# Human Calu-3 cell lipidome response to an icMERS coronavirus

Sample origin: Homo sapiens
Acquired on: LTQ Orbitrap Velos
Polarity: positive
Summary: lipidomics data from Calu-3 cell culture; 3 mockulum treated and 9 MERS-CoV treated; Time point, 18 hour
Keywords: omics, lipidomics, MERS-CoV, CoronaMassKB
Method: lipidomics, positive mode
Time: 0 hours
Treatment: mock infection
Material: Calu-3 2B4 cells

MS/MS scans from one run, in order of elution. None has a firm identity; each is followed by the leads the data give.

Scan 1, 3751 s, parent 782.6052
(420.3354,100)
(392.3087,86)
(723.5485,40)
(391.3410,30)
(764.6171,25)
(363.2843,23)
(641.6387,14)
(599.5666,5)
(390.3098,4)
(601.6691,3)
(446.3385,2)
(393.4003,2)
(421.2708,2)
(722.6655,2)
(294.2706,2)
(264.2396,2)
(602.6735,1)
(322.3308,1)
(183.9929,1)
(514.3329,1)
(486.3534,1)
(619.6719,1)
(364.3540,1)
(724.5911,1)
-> Composition C45H85NO7P+; not identified further. Likely class: Glycerophospholipids. This scan alone may not settle the call.

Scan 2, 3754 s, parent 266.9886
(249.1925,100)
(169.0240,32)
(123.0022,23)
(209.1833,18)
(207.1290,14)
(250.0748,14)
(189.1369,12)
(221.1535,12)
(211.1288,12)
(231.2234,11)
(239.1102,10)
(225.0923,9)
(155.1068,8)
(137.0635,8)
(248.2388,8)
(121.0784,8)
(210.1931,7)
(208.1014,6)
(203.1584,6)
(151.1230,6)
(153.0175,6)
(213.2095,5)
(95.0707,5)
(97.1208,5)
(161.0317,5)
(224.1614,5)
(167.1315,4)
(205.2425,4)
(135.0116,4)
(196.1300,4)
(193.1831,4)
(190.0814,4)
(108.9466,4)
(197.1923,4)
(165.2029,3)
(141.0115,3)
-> Likely inorganic or metal-containing ion. This scan alone may not settle the call.

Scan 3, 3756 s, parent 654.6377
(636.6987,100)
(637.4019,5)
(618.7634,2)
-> Ion formula probably C41H84NO4+. Some main peaks are unassigned, so the spectrum may be mixed.

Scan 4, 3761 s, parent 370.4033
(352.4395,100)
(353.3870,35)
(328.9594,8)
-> Composition C24H52NO+; not identified further. This scan alone may not settle the call.

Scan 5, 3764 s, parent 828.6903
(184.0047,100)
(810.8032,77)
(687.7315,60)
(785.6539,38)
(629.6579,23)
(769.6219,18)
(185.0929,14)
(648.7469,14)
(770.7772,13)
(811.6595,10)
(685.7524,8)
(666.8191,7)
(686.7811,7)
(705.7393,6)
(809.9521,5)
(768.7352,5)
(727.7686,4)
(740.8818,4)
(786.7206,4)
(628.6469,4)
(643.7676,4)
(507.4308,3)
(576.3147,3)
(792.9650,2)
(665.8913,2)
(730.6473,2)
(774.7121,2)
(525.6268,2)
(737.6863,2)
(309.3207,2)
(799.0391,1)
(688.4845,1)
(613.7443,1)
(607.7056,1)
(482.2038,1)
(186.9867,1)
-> Ion formula probably C48H94NO9+. This scan alone may not settle the call.

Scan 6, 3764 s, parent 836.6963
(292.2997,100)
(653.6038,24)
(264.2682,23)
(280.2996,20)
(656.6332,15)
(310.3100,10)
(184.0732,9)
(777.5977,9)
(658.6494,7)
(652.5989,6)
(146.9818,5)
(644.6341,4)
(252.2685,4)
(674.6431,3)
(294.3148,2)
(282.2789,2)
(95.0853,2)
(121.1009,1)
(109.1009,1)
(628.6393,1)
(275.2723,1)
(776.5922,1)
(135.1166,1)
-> Tentatively the lipid HexCer 44:3;O2 (C50H93NO8, [M+H]+).
Peak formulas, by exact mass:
  264.2682 C18H34N+
  280.2996 C19H38N+
  292.2997 C20H38N+
  310.3100 C20H40NO+
  644.6341 C43H82NO2+
  653.6038 C41H81O5+
  656.6332 C44H82NO2+
  658.6494 C44H84NO2+

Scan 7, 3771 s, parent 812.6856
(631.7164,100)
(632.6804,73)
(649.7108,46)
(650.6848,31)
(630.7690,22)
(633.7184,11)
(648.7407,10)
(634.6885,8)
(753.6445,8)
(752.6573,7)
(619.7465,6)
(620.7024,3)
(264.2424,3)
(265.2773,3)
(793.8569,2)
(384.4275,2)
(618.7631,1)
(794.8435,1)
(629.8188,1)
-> Ion formula probably C48H95NO6P+. Another ion of the same compound would help confirm this.

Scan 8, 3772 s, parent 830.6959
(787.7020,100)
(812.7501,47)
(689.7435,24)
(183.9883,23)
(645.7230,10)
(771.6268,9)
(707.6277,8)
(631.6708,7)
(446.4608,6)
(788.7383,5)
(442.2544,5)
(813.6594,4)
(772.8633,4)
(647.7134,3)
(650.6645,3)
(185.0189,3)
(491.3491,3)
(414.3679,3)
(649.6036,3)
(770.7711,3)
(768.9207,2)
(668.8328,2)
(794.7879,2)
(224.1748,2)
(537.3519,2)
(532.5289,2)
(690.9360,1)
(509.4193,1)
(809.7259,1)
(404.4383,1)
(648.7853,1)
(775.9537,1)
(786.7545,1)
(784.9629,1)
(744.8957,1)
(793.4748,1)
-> Composition C48H97NO7P+; not identified further. This scan alone may not settle the call. Some main peaks are unassigned, so the spectrum may be mixed.

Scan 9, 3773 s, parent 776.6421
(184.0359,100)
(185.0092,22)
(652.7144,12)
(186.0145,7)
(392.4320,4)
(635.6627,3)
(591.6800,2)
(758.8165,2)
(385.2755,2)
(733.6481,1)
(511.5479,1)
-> Tentatively the lipid PE O-39:1 (C44H88NO7P, [M+H]+). What was isolated is the M+2 isotope of that ion.

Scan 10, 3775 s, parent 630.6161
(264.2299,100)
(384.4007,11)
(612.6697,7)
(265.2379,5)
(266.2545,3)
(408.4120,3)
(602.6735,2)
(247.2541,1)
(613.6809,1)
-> Ion formula probably C42H80NO2+. This scan alone may not settle the call.

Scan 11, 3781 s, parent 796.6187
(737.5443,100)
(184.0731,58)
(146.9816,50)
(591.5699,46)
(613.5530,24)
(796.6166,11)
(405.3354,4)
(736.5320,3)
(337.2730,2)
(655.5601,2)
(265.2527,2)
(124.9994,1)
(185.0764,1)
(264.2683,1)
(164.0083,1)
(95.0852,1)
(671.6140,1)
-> Ion formula probably C44H88NNaO7P+. Likely class: Glycerophospholipids.
Peak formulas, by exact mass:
  146.9816 C2H5NaO4P+
  405.3354 C26H45O3+
  737.5443 C41H79NaO7P+ (loss of C3H9N)
  796.6166 C44H88NNaO7P+ (precursor)

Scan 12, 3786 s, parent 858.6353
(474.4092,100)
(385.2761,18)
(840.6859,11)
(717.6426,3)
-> Composition C51H89NO7P+; not identified further. Likely class: Glycerophospholipids. This scan alone may not settle the call.
Peak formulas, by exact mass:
  385.2761 C28H35N+•
  474.4092 C34H52N+

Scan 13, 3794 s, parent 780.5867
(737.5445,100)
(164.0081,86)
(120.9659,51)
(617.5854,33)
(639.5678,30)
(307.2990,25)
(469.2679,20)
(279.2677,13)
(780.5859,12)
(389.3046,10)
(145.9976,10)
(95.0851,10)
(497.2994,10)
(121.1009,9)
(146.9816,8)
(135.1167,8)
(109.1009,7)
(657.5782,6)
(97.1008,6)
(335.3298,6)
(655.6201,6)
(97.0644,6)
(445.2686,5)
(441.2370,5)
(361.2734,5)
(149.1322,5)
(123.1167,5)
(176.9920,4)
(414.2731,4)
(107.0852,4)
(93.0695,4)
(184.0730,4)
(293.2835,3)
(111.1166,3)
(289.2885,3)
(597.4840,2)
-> Mass differences fit C2H8NO4P to 639.5678. Fragments with one fitting formula: 135.1167 C10H15+, 121.1009 C9H13+, 109.1009 C8H13+, 97.1008 C7H13+, 95.0851 C7H11+.

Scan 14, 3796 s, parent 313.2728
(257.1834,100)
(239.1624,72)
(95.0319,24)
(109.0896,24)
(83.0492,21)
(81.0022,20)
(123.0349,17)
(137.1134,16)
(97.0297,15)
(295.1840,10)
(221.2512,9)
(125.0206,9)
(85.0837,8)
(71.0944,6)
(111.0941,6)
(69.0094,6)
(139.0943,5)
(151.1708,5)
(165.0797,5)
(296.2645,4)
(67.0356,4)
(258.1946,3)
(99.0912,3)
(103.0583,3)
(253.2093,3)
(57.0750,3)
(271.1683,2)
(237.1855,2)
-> Composition C19H37O3+; not identified further. This scan alone may not settle the call.

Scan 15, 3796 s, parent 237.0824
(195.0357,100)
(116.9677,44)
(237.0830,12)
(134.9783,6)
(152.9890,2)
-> Reads as calcium adduct ion (CaC8H21O3S+).

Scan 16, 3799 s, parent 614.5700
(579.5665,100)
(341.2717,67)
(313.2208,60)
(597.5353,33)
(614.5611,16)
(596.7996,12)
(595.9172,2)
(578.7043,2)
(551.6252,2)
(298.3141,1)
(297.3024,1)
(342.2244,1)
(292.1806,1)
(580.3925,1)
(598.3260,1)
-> Composition C37H76NO5+; not identified further. This scan alone may not settle the call. Some main peaks are unassigned, so the spectrum may be mixed.
